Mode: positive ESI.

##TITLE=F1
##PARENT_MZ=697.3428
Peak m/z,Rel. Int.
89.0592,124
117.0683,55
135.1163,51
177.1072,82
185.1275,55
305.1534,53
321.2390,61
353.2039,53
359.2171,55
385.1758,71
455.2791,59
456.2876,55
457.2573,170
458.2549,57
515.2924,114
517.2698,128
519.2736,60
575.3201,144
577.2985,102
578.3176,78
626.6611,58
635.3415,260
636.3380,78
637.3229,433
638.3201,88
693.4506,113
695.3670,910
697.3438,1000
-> Tentative composition C33H54NaO14+. A better scan would help confirm this. RT = 357 s

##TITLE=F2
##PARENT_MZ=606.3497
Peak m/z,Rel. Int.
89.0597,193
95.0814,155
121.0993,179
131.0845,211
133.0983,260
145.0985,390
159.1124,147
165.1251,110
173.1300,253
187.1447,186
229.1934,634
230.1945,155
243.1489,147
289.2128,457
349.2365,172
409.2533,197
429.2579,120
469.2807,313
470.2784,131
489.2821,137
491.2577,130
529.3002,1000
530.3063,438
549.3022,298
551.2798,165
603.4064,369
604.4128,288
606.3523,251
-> Tentative composition C29H52NO12+. A better scan would help confirm this. RT = 358 s

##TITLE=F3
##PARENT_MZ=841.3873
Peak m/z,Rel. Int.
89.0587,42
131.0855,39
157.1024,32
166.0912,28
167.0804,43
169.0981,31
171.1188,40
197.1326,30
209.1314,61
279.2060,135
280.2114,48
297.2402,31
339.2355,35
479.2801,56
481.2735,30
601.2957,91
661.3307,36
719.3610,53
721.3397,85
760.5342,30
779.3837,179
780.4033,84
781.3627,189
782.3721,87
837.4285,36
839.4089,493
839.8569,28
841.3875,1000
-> Neutral losses: C2H4O2 to 781.3627. By mass alone: 131.0855 C10H11+, 89.0587 C4H9O2+. No formula scored well. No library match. RT = 358 s

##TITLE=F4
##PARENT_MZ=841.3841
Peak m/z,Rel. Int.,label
145.0985,28,
155.0847,26,C12H11+
157.0987,37,
168.0906,21,
180.0914,26,
279.2083,107,
280.2118,42,
339.2225,22,
340.2370,36,
421.2310,34,
479.2648,31,C26H39O8+
481.2585,26,C20H42NaO11+
661.3349,34,
662.3263,25,
720.3624,32,
721.3378,53,
722.3518,63,C37H54O14+•
760.3956,32,
779.3842,67,C38H60NaO15+ (loss of CH2O3)
780.4025,23,
781.3647,224,
782.3591,65,
837.3945,30,
837.4792,36,
838.5046,36,
839.4056,311,
839.5145,34,
841.3868,1000,C39H62NaO18+ precursor
-> Tentative composition C39H62NaO18+. Another ion of the same compound would help confirm this. Confidence 0.78. RT = 360 s

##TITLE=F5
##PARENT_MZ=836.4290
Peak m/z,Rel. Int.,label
121.0987,182,
129.0678,156,
133.0849,231,
155.0834,166,
167.0887,215,
171.1125,201,
197.1319,243,C15H17+
199.1469,175,C15H19+
223.1462,344,
237.1563,208,
279.2115,1000,C21H27+
280.2141,178,
339.2321,551,C23H31O2+
399.2465,166,
539.2830,159,C28H43O10+
661.3206,203,
699.3571,164,C35H55O14+ (loss of C4H11NO4)
719.3623,259,C38H55O13+ (loss of CH11NO5)
721.3469,327,C33H55NO16+•
738.5140,189,
759.3737,589,C37H59O16+ (loss of C2H7NO2)
759.4301,156,
760.3820,388,C37H60O16+•
779.3773,308,
780.3887,166,
781.3682,495,C35H59NO18+•
834.4482,213,
836.4274,472,C39H66NO18+ precursor
-> Tentative composition C39H66NO18+. A better scan would help confirm this. Confidence 0.80. RT = 360 s

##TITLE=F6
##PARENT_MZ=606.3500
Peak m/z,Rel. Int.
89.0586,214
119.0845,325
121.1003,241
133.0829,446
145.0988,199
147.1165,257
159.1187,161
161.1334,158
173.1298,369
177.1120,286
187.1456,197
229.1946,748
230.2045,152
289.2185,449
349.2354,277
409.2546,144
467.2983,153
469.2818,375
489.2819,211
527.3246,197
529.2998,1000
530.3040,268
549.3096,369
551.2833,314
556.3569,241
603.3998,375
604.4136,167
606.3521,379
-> Tentative composition C29H52NO12+. A better scan would help confirm this. RT = 360 s

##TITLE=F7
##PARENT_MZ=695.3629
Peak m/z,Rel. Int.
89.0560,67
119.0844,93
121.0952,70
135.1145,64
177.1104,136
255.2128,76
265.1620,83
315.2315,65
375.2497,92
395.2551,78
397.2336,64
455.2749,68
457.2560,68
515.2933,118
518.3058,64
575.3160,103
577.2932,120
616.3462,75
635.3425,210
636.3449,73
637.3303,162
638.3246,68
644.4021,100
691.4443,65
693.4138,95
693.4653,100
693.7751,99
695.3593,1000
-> Ion formula C36H55O13+; adduct and structure open. A better scan would help confirm this. RT = 360 s

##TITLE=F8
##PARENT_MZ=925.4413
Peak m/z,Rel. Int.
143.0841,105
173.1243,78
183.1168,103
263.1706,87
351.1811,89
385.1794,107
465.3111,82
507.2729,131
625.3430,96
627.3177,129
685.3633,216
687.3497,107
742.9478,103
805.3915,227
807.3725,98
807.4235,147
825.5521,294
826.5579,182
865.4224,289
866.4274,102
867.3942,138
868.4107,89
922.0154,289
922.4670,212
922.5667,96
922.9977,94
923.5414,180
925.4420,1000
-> Tentative composition C44H70NaO19+. A better scan would help confirm this. RT = 360 s

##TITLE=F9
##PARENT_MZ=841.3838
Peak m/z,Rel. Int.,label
131.0824,23,
133.1003,48,C10H13+
145.1006,24,C11H13+
147.1144,22,
159.1139,28,
182.1058,32,
185.1332,21,C14H17+
279.2092,100,
297.2296,20,
339.2305,29,
340.2328,38,
419.2586,19,
541.2817,59,
601.3055,36,
719.3622,32,
721.3380,47,
722.3501,28,
760.3902,38,C37H60O16+•
779.3865,71,
780.3878,29,
781.2939,22,
781.3632,125,
782.3727,59,
837.4112,23,
837.5092,27,
838.4172,36,
839.4069,365,
841.3855,1000,C39H62NaO18+ precursor
-> Tentative composition C39H62NaO18+. Another ion of the same compound would help confirm this. Confidence 0.78. RT = 361 s

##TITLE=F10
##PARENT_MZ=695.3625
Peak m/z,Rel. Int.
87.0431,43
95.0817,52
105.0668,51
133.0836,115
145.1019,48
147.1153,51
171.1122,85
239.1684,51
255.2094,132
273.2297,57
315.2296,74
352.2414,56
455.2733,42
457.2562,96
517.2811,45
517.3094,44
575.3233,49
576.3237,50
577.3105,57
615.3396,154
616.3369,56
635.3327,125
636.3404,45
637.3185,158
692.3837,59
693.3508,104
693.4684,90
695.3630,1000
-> Ion formula C36H55O13+; adduct and structure open. A better scan would help confirm this. RT = 361 s

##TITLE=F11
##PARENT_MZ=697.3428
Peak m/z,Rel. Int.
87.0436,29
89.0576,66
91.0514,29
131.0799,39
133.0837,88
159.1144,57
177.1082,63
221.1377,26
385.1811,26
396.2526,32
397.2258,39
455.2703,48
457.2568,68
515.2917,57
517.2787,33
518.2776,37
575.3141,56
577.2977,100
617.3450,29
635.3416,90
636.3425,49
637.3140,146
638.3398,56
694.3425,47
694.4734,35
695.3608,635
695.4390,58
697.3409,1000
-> Tentative composition C33H54NaO14+. A better scan would help confirm this. RT = 361 s

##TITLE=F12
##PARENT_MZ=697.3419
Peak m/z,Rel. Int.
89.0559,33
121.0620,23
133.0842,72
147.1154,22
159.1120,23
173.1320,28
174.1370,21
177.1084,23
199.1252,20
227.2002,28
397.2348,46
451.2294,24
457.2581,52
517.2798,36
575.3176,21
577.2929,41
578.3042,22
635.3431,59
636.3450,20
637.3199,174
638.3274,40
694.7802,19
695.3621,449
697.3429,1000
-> Tentative composition C33H54NaO14+. A better scan would help confirm this. RT = 362 s

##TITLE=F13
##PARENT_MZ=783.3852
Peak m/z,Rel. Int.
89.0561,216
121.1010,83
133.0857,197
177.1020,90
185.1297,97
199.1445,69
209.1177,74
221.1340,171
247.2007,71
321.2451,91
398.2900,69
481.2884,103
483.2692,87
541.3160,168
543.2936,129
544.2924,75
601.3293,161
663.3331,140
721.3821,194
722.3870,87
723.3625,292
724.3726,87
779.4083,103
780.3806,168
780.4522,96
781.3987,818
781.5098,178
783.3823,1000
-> Neutral losses: C2H4O2 to 723.3625. By mass alone: 121.1010 C9H13+. No formula scored well. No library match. RT = 363 s

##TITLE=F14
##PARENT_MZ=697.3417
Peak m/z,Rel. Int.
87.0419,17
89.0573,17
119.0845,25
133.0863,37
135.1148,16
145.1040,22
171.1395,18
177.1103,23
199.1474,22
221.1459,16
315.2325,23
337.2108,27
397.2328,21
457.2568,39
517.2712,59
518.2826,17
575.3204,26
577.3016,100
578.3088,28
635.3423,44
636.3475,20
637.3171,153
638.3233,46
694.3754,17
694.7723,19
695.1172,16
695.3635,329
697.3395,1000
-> Tentative composition C33H54NaO14+. A better scan would help confirm this. RT = 363 s

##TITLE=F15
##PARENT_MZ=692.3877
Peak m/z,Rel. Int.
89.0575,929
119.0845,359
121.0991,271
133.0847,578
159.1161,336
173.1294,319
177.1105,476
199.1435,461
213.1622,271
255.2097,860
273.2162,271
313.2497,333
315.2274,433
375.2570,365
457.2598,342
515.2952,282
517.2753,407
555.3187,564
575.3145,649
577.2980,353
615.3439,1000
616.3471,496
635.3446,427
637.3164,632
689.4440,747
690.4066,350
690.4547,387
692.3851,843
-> Tentative composition C33H58NO14+. A better scan would help confirm this. RT = 363 s

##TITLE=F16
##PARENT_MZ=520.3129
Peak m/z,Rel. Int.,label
80.0544,49,
85.0610,51,
89.0589,83,C4H9O2+
91.0525,63,
95.0816,59,
105.0691,64,C8H9+
117.0704,62,C9H9+
119.0832,134,
133.0834,210,
147.1144,203,
161.1356,103,
177.1112,81,
190.1789,51,C10H24NO2+
203.1785,1000,C15H23+
204.1813,145,
221.1824,74,
255.2350,54,
264.2050,52,
323.2213,70,C19H31O4+ (loss of C6H15NO6)
339.1816,47,
383.2378,93,
403.2404,86,
441.2848,61,C24H41O7+ (loss of CH5NO3)
442.2847,51,
443.2630,580,C23H39O8+ (loss of C2H7NO2)
444.2667,70,
449.1710,47,
463.2680,148,
-> Ion formula C25H46NO10+; adduct and structure open. A better scan would help confirm this. Confidence 0.92. RT = 364 s

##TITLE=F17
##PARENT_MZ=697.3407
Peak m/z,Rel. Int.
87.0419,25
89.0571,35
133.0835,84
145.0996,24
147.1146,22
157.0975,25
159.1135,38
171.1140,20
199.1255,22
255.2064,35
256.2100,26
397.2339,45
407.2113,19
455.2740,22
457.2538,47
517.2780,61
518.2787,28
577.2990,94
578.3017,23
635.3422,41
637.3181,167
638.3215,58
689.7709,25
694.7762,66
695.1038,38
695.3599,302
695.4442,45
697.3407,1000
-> Tentative composition C33H54NaO14+. A better scan would help confirm this. RT = 364 s

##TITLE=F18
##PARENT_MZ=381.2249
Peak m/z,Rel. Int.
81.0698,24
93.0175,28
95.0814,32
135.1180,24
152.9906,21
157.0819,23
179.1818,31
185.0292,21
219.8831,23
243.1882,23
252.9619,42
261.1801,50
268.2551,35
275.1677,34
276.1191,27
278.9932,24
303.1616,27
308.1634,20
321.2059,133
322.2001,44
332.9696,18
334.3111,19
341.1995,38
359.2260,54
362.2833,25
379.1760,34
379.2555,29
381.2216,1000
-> Tentative composition C19H34NaO6+. A better scan would help confirm this. RT = 364 s

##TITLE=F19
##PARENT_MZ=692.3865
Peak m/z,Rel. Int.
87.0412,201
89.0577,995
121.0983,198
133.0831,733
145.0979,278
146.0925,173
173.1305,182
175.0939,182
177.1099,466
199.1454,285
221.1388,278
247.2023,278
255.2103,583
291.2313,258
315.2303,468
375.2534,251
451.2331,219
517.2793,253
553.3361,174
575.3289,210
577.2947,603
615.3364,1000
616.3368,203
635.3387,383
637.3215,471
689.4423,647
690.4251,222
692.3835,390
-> Tentative composition C33H58NO14+. A better scan would help confirm this. Much of the strong signal is not assigned to this ion. RT = 364 s

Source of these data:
Sample origin: Homo sapiens
Mass spectrometer: maXis impact HD
Study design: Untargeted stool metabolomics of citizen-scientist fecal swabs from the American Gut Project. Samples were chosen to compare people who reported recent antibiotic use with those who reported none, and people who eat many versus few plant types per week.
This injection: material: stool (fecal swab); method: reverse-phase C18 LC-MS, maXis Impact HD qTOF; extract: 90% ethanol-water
Dataset: American Gut Phase 1 - Metabolomics
Tags: human, stool, fecal, metabolome
MassIVE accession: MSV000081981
